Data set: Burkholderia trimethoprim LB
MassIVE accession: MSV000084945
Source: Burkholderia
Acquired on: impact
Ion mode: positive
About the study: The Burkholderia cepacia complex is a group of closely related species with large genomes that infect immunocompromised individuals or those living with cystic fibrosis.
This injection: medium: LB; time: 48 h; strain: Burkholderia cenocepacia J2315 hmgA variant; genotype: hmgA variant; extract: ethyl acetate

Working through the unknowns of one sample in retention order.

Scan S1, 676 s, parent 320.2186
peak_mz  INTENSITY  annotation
103.053  3
107.048  2
120.080  100  C8H10N+ phenylalanine immonium
121.084  7
155.143  4  C10H19O+ from *C(=O)CCCCCCCCC
166.085  72  C9H12NO2+ from *NC(Cc1ccccc1)C(=O)O
167.089  10
320.223  2  C19H30NO3+ (precursor)
What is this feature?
[M+H]+ of C19H29NO3, probably Phe-C10:0, CCCCCCCCCC(=O)NC(Cc1ccccc1)C(=O)O. Class: Carboxylic acids and derivatives. Estimated probability 0.78.
Candidates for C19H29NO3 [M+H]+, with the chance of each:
- 78% Phe-C10:0, CCCCCCCCCC(=O)NC(Cc1ccccc1)C(=O)O
- 22% other

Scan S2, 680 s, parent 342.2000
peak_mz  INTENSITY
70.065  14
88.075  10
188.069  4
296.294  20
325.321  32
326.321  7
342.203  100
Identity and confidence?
Ion formula probably C19H29NNaO3+.

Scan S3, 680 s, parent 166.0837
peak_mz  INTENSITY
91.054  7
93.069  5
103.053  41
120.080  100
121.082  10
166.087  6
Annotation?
Neutral losses: CH2O2 to 120.080. Fragments with one fitting formula: 120.080 C8H10N+, 91.054 C7H7+. Commonly read as 120.080 (phenylalanine immonium), though other structures fit. Formula: undetermined. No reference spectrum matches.

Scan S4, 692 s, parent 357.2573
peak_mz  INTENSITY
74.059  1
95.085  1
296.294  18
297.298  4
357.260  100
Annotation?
Ion formula C18H38NaO5+; adduct and structure open. Another ion of the same compound would help confirm this.

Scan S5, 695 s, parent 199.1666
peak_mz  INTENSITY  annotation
81.070  26  C6H9+
83.085  45  C6H11+
97.064  23  C6H9O+
97.101  39  C7H13+
107.085  30  C8H11+ (C4H12O2 lost)
111.080  21  C7H11O+ (C5H12O lost)
121.100  25  C9H13+ (C3H10O2 lost)
163.148  100  C12H19+ (2 H2O lost)
181.158  53  C12H21O+ (H2O lost)
197.128  32
Identity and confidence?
[M+H]+ of C12H22O2, probably 5-Dodecanolide, CCCCCCCC1CCCC(=O)O1. Class: Lactones. Estimated probability 0.71.
Candidates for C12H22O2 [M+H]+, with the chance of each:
- 71% 5-Dodecanolide, CCCCCCCC1CCCC(=O)O1
- 5% gamma-Dodecalactone, CCCCCCCCC1CCC(=O)O1
- 5% 7-Hexyloxepan-2-one, CCCCCCC1CCCCC(=O)O1
- 19% other

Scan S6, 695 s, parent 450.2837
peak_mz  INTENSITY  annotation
85.100  8  C6H13+
88.039  33  C3H6NO2+
95.085  10  C7H11+
194.048  15  C6H12NO4S+
212.058  11  C6H14NO5S+
239.236  39  C16H31O+
280.263  14  C18H34NO+
326.269  100  C19H36NO3+
327.272  20
450.289  8  C22H44NO6S+ (precursor)
What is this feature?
Ion formula probably C22H44NO6S+. Estimated probability 0.72.

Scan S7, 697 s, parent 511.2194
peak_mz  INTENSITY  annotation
83.048  9  C5H7O+
91.053  33  C7H7+
119.085  100  C9H11+
120.088  8
175.014  6  C6H8O4P+
215.046  25  C9H12O4P+
266.283  5
393.145  15  C20H26O6P+
433.176  5  C23H30O6P+ (C6H6 lost)
511.223  64  C29H36O6P+ (precursor)
Identity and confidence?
Ion formula probably C29H36O6P+. Estimated probability 0.78.
Candidates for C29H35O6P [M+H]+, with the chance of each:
- 10% CC(C)(c1ccccc1)c1ccc(OP2(=O)OCC(CO)(CO)CO2)c(C(C)(C)c2ccccc2)c1 (in silico)
- 90% other

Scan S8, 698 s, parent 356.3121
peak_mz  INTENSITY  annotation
86.096  6  C5H12N+
87.099  6
95.084  4
100.076  5  C5H10NO+
296.294  98  C19H38NO+ (C2H4O2 lost)
297.297  17
354.356  19
356.315  100  C21H42NO3+ (precursor)
Identity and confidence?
Likely formula C21H41NO3 ([M+H]+, ion C21H42NO3+). Estimated probability 0.88.

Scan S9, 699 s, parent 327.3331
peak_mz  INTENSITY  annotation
72.080  33  C4H10N+
95.085  6  C7H11+
256.262  4
310.310  28  C20H40NO+ (NH3 lost)
311.313  6
325.320  7
327.337  100  C20H43N2O+ (precursor)
What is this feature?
[M+H]+ of C20H42N2O; probably palmitoylputrescine, CCCCCCCCCCCCCCCC(=O)NCCCCN or a near isomer. Class: Fatty Acyls. Estimated probability 0.73.
Candidates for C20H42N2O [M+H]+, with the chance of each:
- 73% palmitoylputrescine, CCCCCCCCCCCCCCCC(=O)NCCCCN
- 27% other

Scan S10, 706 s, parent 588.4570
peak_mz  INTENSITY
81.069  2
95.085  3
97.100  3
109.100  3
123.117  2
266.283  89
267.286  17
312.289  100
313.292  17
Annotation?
Ranked ion formulas (unconfirmed): C36H62NO5+ 0.76. If C36H62NO5+: fragments: 312.289 C19H38NO2+, 266.283 C18H36N+. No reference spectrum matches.

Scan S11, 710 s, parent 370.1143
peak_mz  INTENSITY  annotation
225.066  12  C13H9N2O2+
255.091  4  C18H11N2+
282.101  56  C19H12N3+ (C3H4O3 lost)
283.105  11
310.096  100  C20H12N3O+ (C2H4O2 lost)
311.099  20
328.106  5  C20H14N3O2+ (C2H2O lost)
338.092  11  C21H12N3O2+ (CH4O lost)
356.103  7  C21H14N3O3+ (CH2 lost)
370.118  54  C22H16N3O3+ (precursor)
What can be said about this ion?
Tentatively COC(=O)c1cc2c([nH]c3ccccc32)c(C(=O)c2c[nH]c3ccccc23)n1 or a related isomer (C22H15N3O3, [M+H]+). Estimated probability 0.51.
Candidates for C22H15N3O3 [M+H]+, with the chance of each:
- 41% COC(=O)c1cc2c([nH]c3ccccc32)c(C(=O)c2c[nH]c3ccccc23)n1
- 6% COC(=O)c1cc2c([nH]c3ccccc32)c(=O)c(-c2c[nH]c3ccccc23)n1 (in silico)
- 53% other

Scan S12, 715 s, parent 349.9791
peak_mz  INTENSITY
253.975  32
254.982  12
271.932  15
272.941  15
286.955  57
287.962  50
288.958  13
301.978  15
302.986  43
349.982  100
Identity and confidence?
Reads as inorganic or metal-containing ion. Estimated probability 0.80.

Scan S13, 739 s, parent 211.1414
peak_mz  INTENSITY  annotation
70.064  17  C4H8N+
86.096  20  C5H12N+
98.059  15  C5H8NO+
138.126  6  C9H16N+ (C2H3NO2 lost)
154.073  16  C7H10N2O2+•
169.075  7
177.163  20
183.149  9  C10H19N2O+ (CO lost)
195.173  10
211.143  100  C11H19N2O2+ (precursor)
Identity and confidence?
[M+H]+ of C11H18N2O2; probably Cyclo(proline-leucine), CC(C)CC1NC(=O)C2CCCN2C1=O or a near isomer. Class: Carboxylic acids and derivatives. This scan alone may not settle the call. Estimated probability 0.72.
Candidates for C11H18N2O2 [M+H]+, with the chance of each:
- 72% Cyclo(proline-leucine), CC(C)CC1NC(=O)C2CCCN2C1=O
- 28% other

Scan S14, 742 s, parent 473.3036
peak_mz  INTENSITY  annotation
275.110  5  C10H20NaO7+
415.301  15  C21H44NaO6+ (C2H2O2 lost)
473.308  100  C23H46NaO8+ (precursor)
What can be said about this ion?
Ion formula probably C23H46NaO8+. Estimated probability 0.86.

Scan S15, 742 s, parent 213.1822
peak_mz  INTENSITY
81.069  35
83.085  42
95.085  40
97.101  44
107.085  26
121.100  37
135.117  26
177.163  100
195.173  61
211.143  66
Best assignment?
Neutral losses: H2O to 195.173, 2 H2O to 177.163. Formula: undetermined. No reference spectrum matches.

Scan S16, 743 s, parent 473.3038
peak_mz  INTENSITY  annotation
275.110  4  C10H20NaO7+
415.303  16
473.307  100  C23H46NaO8+ (precursor)
Identity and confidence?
Ion formula probably C23H46NaO8+. Estimated probability 0.86.

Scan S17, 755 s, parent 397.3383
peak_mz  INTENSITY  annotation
70.064  57  C4H8N+
84.080  4  C5H10N+
100.076  12  C5H10NO+
112.075  49  C6H10NO+
129.102  26  C6H13N2O+
147.112  10  C6H15N2O2+
337.321  6  C21H41N2O+ (C2H4O2 lost)
379.332  100  C23H43N2O2+ (H2O lost)
380.336  24
397.342  23  C23H45N2O3+ (precursor)
Identity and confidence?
Likely formula C23H44N2O3 ([M+H]+, ion C23H45N2O3+). Class: Carboxylic acids and derivatives. Estimated probability 0.86.

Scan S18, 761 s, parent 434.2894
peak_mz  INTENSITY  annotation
89.005  18  C3H5OS+
107.016  18  C3H7O2S+
120.011  49  C3H6NO2S+
160.042  12  C6H10NO2S+
178.052  21  C6H12NO3S+
179.036  100  C6H11O4S+
196.063  65  C6H14NO4S+
326.267  22  C19H36NO3+
358.240  38  C19H36NO3S+ (C3H8O2 lost)
434.293  21  C22H44NO5S+ (precursor)
Annotation?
Tentatively CCCCCCCCCCCCCCCC(=O)NC(CSCC(O)CO)C(=O)O or a related isomer (C22H43NO5S, [M+H]+). Class: Carboxylic acids and derivatives. Estimated probability 0.50.
Candidates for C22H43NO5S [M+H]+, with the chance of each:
- 50% CCCCCCCCCCCCCCCC(=O)NC(CSCC(O)CO)C(=O)O
- 9% CCCCCCCCCCCCCCCC(=O)NC(CSC(CO)CO)C(=O)O
- 41% other

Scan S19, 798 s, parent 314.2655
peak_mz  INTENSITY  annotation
83.085  6  C6H11+
97.100  4  C7H13+
226.251  100  C15H32N+ (C3H4O3 lost)
227.255  17
268.262  22
269.266  5
272.257  15  C16H34NO2+ (C2H2O lost)
273.261  3
314.267  3  C18H36NO3+ (precursor)
Annotation?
Tentatively 2-acetamidohexadecanoic acid, CCCCCCCCCCCCCCC(NC(C)=O)C(=O)O or a related isomer (C18H35NO3, [M+H]+). Class: Carboxylic acids and derivatives. Estimated probability 0.68.
Candidates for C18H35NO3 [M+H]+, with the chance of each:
- 68% 2-acetamidohexadecanoic acid, CCCCCCCCCCCCCCC(NC(C)=O)C(=O)O
- 4% 2-acetamido-4-hexyldecanoic acid, CCCCCCC(CCCCCC)CC(NC(C)=O)C(=O)O
- 28% other

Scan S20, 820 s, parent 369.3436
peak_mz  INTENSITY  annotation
72.080  16  C4H10N+
95.086  4
114.091  100  C6H12NO+
115.096  8
116.106  4  C6H14NO+
123.115  5
131.118  54  C6H15N2O+
310.311  7
369.347  57  C22H45N2O2+ (precursor)
Which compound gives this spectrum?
Tentatively CCCCCCCCCCCCCCCC(=O)NCCCCNC(C)=O or a related isomer (C22H44N2O2, [M+H]+). The candidate was generated in silico. Class: Carboximidic acids and derivatives. Estimated probability 0.79.
Candidates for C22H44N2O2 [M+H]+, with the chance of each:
- 79% CCCCCCCCCCCCCCCC(=O)NCCCCNC(C)=O (in silico)
- 21% other

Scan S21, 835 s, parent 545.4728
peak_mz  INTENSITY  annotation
69.069  5  C5H9+
83.085  16  C6H11+
97.100  24  C7H13+
111.116  15  C8H15+
117.090  6  C6H13O2+
125.132  10  C9H17+
227.236  100  C15H31O+
228.240  12
273.241  5  C16H33O3+
543.433  9
What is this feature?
Ion formula probably C32H65O6+. Another ion of the same compound would help confirm this. Estimated probability 0.81.

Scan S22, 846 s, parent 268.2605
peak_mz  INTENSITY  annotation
69.069  9  C5H9+
81.069  10  C6H9+
83.085  20  C6H11+
95.085  13  C7H11+
97.064  9  C6H9O+
97.101  16  C7H13+
114.091  9  C6H12NO+
233.225  22  C17H29+ (H2O + NH3 lost)
251.236  24  C17H31O+ (NH3 lost)
268.263  100  C17H34NO+ (precursor)
Best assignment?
Tentatively the lipid FA 17:1 amide (C17H33NO, [M+H]+). Estimated probability 0.57.

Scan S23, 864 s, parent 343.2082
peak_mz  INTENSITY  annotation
111.007  25  C5H3O3+
139.002  100
140.005  6
157.012  82  C6H5O5+
158.016  6
213.074  11  C10H13O5+
269.137  5  C14H21O5+ (C4H10O lost)
Identity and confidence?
Tentatively tributyl (Z)-prop-1-ene-1,2,3-tricarboxylate, CCCCOC(=O)C=C(CC(=O)OCCCC)C(=O)OCCCC or a related isomer (C18H30O6, [M+H]+). Class: Carboxylic acids and derivatives. Estimated probability 0.52.

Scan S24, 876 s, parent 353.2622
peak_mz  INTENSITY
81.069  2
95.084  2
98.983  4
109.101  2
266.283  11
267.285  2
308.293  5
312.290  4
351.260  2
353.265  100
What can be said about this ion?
Ion formula probably C19H38NaO4+. Another ion of the same compound would help confirm this.

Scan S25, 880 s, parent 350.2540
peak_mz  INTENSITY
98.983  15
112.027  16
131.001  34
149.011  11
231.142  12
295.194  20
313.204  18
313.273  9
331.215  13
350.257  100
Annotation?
Formula: undetermined. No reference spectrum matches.

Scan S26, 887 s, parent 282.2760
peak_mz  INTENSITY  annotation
69.070  9  C5H9+
81.069  9  C6H9+
83.085  15  C6H11+
95.085  8  C7H11+
97.101  13  C7H13+
100.076  8  C5H10NO+
107.085  7  C8H11+
247.243  16
265.252  18  C18H33O+ (NH3 lost)
282.279  100  C18H36NO+ (precursor)
Best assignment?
Likely formula C18H35NO ([M+H]+, ion C18H36NO+). Class: Fatty Acyls. Estimated probability 0.76.

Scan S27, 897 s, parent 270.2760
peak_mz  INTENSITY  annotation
88.075  5  C4H10NO+
95.085  4  C7H11+
102.091  12  C5H12NO+
116.107  6  C6H14NO+
270.279  100  C17H36NO+ (precursor)
What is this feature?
Likely formula C17H35NO ([M+H]+, ion C17H36NO+). Estimated probability 0.76.

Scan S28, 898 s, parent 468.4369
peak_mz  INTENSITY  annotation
81.069  7  C6H9+
84.080  6  C5H10N+
85.064  9  C5H9O+
102.091  37  C5H12NO+
123.117  5  C9H15+
311.295  55  C20H39O2+
312.298  11
368.352  29  C23H46NO2+
369.355  7
468.440  100  C29H58NO3+ (precursor)
Annotation?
Tentatively CCCCCCCCCCCCCCCCCC(=O)OCCN1C(C)(C)CC(O)CC1(C)C or a related isomer (C29H57NO3, [M+H]+). Class: Fatty Acyls. Estimated probability 0.59.
Candidates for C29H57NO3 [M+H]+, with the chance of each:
- 59% CCCCCCCCCCCCCCCCCC(=O)OCCN1C(C)(C)CC(O)CC1(C)C
- 41% other

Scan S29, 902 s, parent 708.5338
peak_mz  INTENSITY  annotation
126.055  10  C6H8NO2+
144.065  5  C6H10NO3+
162.075  28  C6H12NO4+
180.086  49  C6H14NO5+
191.178  5
204.086  6  C8H14NO5+
222.096  24  C8H16NO6+
690.529  10  C41H72NO7+ (H2O lost)
691.531  5
708.539  100  C41H74NO8+ (precursor)
What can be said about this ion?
[M+H]+ of C41H73NO8; best candidate, uncertain: Bacteriohopanetetrol carbapseudopentose ether, CC(CCC(O)C(O)C(O)COC1C(N)C(O)C(O)C1(O)CO)C1CCC2(C)C1CCC1(C)C2CCC2C3(C)CCCC(C)(C)C3CCC21C. Class: Prenol lipids. Estimated probability 0.59.
Candidates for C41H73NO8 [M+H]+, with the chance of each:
- 59% Bacteriohopanetetrol carbapseudopentose ether, CC(CCC(O)C(O)C(O)COC1C(N)C(O)C(O)C1(O)CO)C1CCC2(C)C1CCC1(C)C2CCC2C3(C)CCCC(C)(C)C3CCC21C
- 5% Bacteriohopanetetrol glucosamine, CC(CCC(O)C(O)C(O)COC1OC(CO)C(O)C(O)C1N)C1CCC2(C)C1CCC1(C)C2CCC2C3(C)CCCC(C)(C)C3CCC21C
- 36% other

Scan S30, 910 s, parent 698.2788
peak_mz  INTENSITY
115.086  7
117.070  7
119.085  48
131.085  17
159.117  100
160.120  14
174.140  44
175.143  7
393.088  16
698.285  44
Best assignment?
Fragments with one fitting formula: 159.117 C12H15+, 131.085 C10H11+, 119.085 C9H11+, 117.070 C9H9+, 115.086 C5H11N2O+. Formula: undetermined. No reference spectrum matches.

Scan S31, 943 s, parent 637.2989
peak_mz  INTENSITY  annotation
147.116  17  C11H15+
239.047  10  C11H12O4P+
337.024  68  C11H15O8P2+
393.086  56  C15H23O8P2+
394.090  9
469.118  11
525.181  26
581.243  35  C29H43O8P2+ (C4H8 lost)
582.247  11
637.305  100  C33H51O8P2+ (precursor)
Annotation?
Ion formula probably C33H51O8P2+. Estimated probability 0.58.
Candidates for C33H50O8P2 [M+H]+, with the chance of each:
- 47% CC(C)(C)c1ccc(OP2(=O)OCC3(CO2)COP(=O)(Oc2ccc(C(C)(C)C)cc2C(C)(C)C)OC3)c(C(C)(C)C)c1
- 53% other

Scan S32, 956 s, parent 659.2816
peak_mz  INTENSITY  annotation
81.031  5  C3H6NaO+
117.090  24  C6H13O2+
175.132  9  C9H19O3+
186.123  6
215.144  7
659.286  100  C33H50NaO8P2+ (precursor)
Identity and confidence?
Likely formula C33H50O8P2 ([M+Na]+, ion C33H50NaO8P2+). Another ion of the same compound would help confirm this. Estimated probability 0.74.

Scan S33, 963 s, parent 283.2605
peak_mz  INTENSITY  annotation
81.070  67  C6H9+
83.085  100  C6H11+
88.076  99
93.070  50  C7H9+
95.085  86  C7H11+
97.101  79  C7H13+
102.091  67
135.117  47  C10H15+
247.242  68  C18H31+ (2 H2O lost)
265.253  66
Best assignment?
Likely formula C18H34O2 ([M+H]+, ion C18H35O2+). Class: Fatty Acyls. Estimated probability 0.85.

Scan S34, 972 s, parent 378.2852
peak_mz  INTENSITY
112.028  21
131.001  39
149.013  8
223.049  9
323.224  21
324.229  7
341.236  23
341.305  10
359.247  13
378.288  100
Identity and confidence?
Formula: undetermined. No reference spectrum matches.
